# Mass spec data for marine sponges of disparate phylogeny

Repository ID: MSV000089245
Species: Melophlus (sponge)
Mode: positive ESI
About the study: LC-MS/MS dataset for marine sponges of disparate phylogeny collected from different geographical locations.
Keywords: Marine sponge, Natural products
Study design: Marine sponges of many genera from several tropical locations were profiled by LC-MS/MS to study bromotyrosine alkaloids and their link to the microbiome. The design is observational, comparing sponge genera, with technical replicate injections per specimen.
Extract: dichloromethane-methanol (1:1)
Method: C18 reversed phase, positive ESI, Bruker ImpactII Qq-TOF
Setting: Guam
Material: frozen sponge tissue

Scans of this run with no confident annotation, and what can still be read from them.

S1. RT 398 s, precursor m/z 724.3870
126.055/22 [C6H8NO2+]  138.055/12 [C7H8NO2+]  144.065/6 [C6H10NO3+]  168.065/9 [C8H10NO3+]
186.076/17 [C8H12NO4+]  204.086/100 [C8H14NO5+]  205.090/9  229.154/78
230.158/10  336.129/5 [C13H22NO9+]  498.182/20
Which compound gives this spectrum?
Tentative composition C37H58NO13+.

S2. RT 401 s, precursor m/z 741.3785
126.054/26 [C6H8NO2+]  138.055/11 [C7H8NO2+]  144.065/7 [C6H10NO3+]  168.066/10 [C8H10NO3+]
186.075/20 [C8H12NO4+]  204.086/100 [C8H14NO5+]  205.089/9  257.186/12 [C13H25N2O3+]
259.165/11 [C12H23N2O4+]  263.139/46 [C14H19N2O3+]  264.142/9  336.128/6 [C13H22NO9+]
498.181/17 [C19H32NO14+]
Best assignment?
Tentative composition C36H57N2O14+.

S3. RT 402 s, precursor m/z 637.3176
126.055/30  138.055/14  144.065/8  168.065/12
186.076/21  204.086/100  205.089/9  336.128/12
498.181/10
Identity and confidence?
Small ions: 144.065 C6H10NO3+, 138.055 C7H8NO2+, 126.055 C6H8NO2+.

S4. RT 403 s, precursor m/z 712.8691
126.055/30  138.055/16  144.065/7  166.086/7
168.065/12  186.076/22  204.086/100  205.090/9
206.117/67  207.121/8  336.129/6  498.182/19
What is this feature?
Small ions: 144.065 C6H10NO3+, 138.055 C7H8NO2+, 126.055 C6H8NO2+.

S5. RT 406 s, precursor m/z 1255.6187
126.055/10 [C6H8NO2+]  138.055/7 [C7H8NO2+]  168.065/12 [C8H10NO3+]  186.076/16 [C8H12NO4+]
204.086/100 [C8H14NO5+]  205.090/9  300.108/4 [C13H18NO7+]  336.128/17 [C13H22NO9+]
498.182/38  499.185/8  594.203/7  630.224/13
Identity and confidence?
[M+H-H2O]+ of C61H96N2O26; a weak lead is Sarasinoside M2, CC(=O)NC1C(OC2COC(OC3CCC4(C)C5=CCC6(C)C(=C(CCC4C3(C)C)O5)CCC6C(C)CC(=O)C=C(C)C)C(OC3OC(COC4OCC(O)C(O)C4OC4OC(CO)C(O)C(O)C4O)C(O)C(O)C3NC(C)=O)C2O)OC(CO)C(O)C1O or something close to it.

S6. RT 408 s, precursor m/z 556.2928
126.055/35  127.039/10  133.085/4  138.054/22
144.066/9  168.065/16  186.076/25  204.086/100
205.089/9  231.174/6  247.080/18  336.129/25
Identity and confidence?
Small ions: 144.066 C6H10NO3+, 127.039 C6H7O3+. Candidate ion formulas, none certain: C24H46NO13+ (score 0.42, explains 89%).

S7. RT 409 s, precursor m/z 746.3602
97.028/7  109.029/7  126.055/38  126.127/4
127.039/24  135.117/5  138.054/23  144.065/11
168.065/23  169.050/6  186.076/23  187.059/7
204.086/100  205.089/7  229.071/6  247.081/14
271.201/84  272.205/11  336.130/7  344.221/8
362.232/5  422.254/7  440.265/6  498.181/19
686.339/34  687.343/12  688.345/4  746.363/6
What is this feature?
Precursor loses C2H4O2 to 686.339. Small ions: 144.065 C6H10NO3+, 127.039 C6H7O3+, 109.029 C6H5O2+.

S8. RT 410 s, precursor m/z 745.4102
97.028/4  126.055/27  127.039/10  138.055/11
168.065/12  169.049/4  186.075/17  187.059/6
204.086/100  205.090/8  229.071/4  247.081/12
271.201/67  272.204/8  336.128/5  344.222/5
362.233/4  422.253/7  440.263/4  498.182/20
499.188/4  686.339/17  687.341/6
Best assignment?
Precursor loses C3H9N to 686.339. Small ions: 168.065 C8H10NO3+, 138.055 C7H8NO2+, 126.055 C6H8NO2+.

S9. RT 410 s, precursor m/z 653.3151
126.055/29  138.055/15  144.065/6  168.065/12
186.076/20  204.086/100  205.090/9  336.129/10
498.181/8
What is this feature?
Small ions: 168.065 C8H10NO3+, 144.065 C6H10NO3+, 138.055 C7H8NO2+, 126.055 C6H8NO2+.

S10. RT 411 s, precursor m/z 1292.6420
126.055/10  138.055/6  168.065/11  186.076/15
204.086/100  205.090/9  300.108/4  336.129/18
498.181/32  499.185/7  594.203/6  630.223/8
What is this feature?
The ion is C61H99N2O27+. What was isolated is the M+1 isotope of that ion.

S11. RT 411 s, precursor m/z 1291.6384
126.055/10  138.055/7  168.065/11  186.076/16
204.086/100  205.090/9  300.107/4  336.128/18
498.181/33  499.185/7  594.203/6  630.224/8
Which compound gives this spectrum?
Tentative composition C61H97N2O27+. What was isolated is the M+2 isotope of that ion.

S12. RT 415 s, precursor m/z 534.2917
97.028/4 [C5H5O2+]  103.039/6 [C4H7O3+]  109.028/7 [C6H5O2+]  126.055/4
127.038/37 [C6H7O3+]  135.117/4 [C10H15+]  138.054/7  145.049/5 [C6H9O4+]
169.048/8 [C8H9O4+]  175.148/10 [C13H19+]  186.075/4 [C8H12NO4+]  187.059/6 [C8H11O5+]
204.086/7 [C8H14NO5+]  229.070/9 [C10H13O6+]  247.081/100 [C10H15O7+]  248.084/10
479.224/5
Best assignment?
Tentative composition C25H44NO11+.

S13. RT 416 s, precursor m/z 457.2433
85.029/6 [C4H5O2+]  97.029/4 [C5H5O2+]  103.038/8 [C4H7O3+]  109.028/12 [C6H5O2+]
119.085/5 [C9H11+]  127.038/43 [C6H7O3+]  133.101/7 [C10H13+]  135.116/8 [C10H15+]
137.096/7 [C9H13O+]  145.049/6 [C6H9O4+]  169.049/10 [C8H9O4+]  175.148/14 [C13H19+]
179.106/4 [C11H15O2+]  187.059/10 [C8H11O5+]  193.158/6 [C13H21O+]  229.070/16 [C10H13O6+]
229.195/5 [C17H25+]  247.081/100 [C10H15O7+]  248.084/12  437.342/4
Identity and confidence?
Tentative composition C23H37O9+.

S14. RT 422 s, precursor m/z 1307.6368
126.055/10 [C6H8NO2+]  138.055/6 [C7H8NO2+]  168.065/11 [C8H10NO3+]  186.076/14 [C8H12NO4+]
204.086/100 [C8H14NO5+]  205.090/10  300.108/5 [C13H18NO7+]  336.129/17 [C13H22NO9+]
498.182/27  499.185/6  630.225/4
Annotation?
Tentative composition C61H99N2O28+.

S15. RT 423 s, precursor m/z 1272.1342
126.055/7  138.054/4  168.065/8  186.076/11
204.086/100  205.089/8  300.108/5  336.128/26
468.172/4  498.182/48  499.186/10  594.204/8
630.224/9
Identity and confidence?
Small ions: 168.065 C8H10NO3+, 126.055 C6H8NO2+.

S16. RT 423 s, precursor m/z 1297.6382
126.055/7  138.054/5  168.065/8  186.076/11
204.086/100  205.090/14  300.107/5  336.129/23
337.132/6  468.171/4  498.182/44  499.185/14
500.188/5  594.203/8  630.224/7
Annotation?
Small ions: 168.065 C8H10NO3+, 126.055 C6H8NO2+.
